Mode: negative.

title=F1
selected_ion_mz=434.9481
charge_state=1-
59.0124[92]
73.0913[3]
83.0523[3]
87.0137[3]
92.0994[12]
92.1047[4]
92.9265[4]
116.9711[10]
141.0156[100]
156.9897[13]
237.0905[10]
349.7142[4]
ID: Reads as salt cluster ion (C8H15O12PNaK2-). Estimated probability 0.86. Observed at 19 s. Collision energy 32.5.

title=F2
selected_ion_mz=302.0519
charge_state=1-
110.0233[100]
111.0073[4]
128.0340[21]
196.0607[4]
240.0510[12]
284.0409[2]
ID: Ion formula C11H12NO9-; adduct and structure open. This ion alone may not settle the call. Observed at 13 s. Collision energy 32.5.

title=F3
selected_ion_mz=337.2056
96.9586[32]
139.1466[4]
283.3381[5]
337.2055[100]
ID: Ion formula C16H33O5S-; adduct and structure open. A better scan would help confirm this. Observed at 133 s. Collision energy 32.5.

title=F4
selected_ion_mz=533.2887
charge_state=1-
66.9822[11]
70.0491[9]
108.8683[10]
283.3241[14]
302.0511[10]
305.2487[100] C20H33O2-
ID: A weak lead: LPG 20:3, C26H47O9P, [M-H]-. Estimated probability 0.59. Observed at 131 s. Collision energy 32.5.

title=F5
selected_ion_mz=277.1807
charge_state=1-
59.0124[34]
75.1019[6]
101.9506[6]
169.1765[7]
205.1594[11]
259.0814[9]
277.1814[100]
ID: Ion formula probably C17H25O3-. Observed at 60 s. Collision energy 32.5.

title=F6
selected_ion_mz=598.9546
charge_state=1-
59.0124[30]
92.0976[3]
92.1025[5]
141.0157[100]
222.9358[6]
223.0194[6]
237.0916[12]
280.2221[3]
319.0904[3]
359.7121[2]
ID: Reads as salt cluster ion (C12H21O16PNa3K2-). Estimated probability 0.83. Observed at 19 s. Collision energy 32.5.

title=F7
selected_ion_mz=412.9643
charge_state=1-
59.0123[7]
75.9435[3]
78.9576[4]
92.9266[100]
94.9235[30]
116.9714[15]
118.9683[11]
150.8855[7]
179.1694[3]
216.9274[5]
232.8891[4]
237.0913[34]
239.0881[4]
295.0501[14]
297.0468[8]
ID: Reads as inorganic or metal-containing ion. Estimated probability 0.65. Observed at 16 s. Collision energy 32.5.

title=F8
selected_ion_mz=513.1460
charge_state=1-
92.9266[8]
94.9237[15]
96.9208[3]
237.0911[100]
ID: Candidate ion formulas, none certain: C19H29O16- (46% of fragment height). Observed at 15 s. Collision energy 32.5.

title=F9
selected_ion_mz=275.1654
231.1512[2]
231.1750[69] C16H23O-
231.1989[2]
275.1653[100] precursor
ID: Likely formula C17H24O3 ([M-H]-, ion C17H23O3-). Estimated probability 0.89. Observed at 90 s. Collision energy 32.5.

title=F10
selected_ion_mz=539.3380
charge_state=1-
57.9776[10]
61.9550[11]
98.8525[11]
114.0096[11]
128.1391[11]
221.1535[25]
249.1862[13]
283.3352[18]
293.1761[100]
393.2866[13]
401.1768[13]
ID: Ion formula probably C33H47O6-. This ion alone may not settle the call. Observed at 135 s. Collision energy 32.5.

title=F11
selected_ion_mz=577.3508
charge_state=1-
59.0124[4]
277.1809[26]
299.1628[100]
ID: Unknown. Observed at 90 s. Collision energy 32.5.

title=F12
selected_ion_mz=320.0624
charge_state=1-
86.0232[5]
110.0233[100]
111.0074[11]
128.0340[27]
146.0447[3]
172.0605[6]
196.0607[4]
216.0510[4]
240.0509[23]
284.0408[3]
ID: Ion formula probably C11H14NO10-. This ion alone may not settle the call. Observed at 13 s. Collision energy 32.5.

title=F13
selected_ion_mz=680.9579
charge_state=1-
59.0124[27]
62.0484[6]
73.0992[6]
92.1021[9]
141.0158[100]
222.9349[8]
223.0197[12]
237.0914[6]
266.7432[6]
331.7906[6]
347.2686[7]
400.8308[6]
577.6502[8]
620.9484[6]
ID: Reads as salt cluster ion (C14H24O18PNa4K2-). Estimated probability 0.81. Observed at 20 s. Collision energy 32.5.

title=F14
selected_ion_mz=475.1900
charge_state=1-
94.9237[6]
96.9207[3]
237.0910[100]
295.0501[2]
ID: Ion formula probably C16H35N4O8S2-. This ion alone may not settle the call. Estimated probability 0.70. Observed at 14 s. Collision energy 32.5.

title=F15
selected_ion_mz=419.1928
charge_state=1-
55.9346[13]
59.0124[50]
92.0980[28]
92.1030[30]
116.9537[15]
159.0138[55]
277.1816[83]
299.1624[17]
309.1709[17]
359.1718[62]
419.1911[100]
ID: Candidate ion formulas, none certain: C21H28FN4O2S- (69% of fragment height). If right, neutral C21H29FN4O2S, [M-H]-. Under C21H28FN4O2S-: assigned ions: 309.1709 C18H21N4O-, 277.1816 C15H22FN4-, 159.0138 C4H4FN4S-. Observed at 91 s. Collision energy 32.5.

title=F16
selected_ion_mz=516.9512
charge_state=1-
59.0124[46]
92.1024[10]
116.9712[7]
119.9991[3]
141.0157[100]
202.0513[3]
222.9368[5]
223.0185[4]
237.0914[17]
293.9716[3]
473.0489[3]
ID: Reads as salt cluster ion (C10H18O14PNa2K2-). Estimated probability 0.90. Observed at 19 s. Collision energy 32.5.

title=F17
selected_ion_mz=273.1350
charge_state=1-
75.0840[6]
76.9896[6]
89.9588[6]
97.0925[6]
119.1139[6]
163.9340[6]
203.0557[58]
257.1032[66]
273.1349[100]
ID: Candidate ion formulas, none certain: C13H21O6- (52% of fragment height). If right, neutral C13H22O6, [M-H]-. Under C13H21O6-: fragment formulas: 257.1032 C12H17O6-, 203.0557 C8H11O6-. Observed at 126 s. Collision energy 32.5.

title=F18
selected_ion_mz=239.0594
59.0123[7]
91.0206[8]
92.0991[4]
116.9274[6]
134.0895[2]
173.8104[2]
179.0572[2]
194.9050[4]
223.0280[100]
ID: Candidate ion formulas, none certain: C8H15O6S- (34% of fragment height); C11H12ClN2O2- (34% of fragment height). Observed at 90 s. Collision energy 32.5.

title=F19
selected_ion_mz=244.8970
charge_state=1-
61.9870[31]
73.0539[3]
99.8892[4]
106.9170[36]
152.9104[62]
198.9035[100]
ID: Reads as inorganic or metal-containing ion. Estimated probability 0.80. Observed at 123 s. Collision energy 32.5.

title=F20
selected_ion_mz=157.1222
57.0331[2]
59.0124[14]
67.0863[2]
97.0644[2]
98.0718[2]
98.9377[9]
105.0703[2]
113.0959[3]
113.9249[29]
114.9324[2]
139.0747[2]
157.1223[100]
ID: No confident match or formula. Observed at 90 s. Collision energy 32.5.

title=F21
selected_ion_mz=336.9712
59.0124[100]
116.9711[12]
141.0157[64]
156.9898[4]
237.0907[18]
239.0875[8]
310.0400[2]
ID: Reads as salt cluster ion (C8H12O8NaK2-). Estimated probability 0.82. Observed at 20 s. Collision energy 32.5.

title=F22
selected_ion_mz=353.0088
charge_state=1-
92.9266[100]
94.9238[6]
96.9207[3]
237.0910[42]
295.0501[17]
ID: Reads as inorganic or metal-containing ion. Estimated probability 0.80. Observed at 16 s. Collision energy 32.5.

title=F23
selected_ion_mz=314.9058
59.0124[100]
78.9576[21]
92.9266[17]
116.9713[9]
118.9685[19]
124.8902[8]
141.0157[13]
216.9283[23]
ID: Reads as inorganic or metal-containing ion. Estimated probability 0.80. Observed at 22 s. Collision energy 32.5.

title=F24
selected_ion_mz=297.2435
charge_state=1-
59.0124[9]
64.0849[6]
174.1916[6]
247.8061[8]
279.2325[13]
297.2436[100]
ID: Ion formula C18H33O3-; adduct and structure open. Observed at 137 s. Collision energy 32.5.

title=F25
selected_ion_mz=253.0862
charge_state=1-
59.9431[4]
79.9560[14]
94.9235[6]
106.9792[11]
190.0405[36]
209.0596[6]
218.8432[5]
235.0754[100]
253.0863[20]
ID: Candidate ion formulas, none certain: C8H17N2O5S- (58% of fragment height). If right, neutral C8H18N2O5S, [M-H]-. Under C8H17N2O5S-: assigned ions: 235.0754 C8H15N2O4S-, 209.0596 C6H13N2O4S-. Losses from the precursor: H2O to 235.0754. Observed at 25 s. Collision energy 32.5.

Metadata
Organism: Homo sapiens
Mass spectrometer: Thermo Q Exactive Orbitrap
This injection: material: cultured CD34+-derived reticulocytes; method: lipidomics, negative mode; extract: MeOH:MeCN:H2O (5:3:2)
Study: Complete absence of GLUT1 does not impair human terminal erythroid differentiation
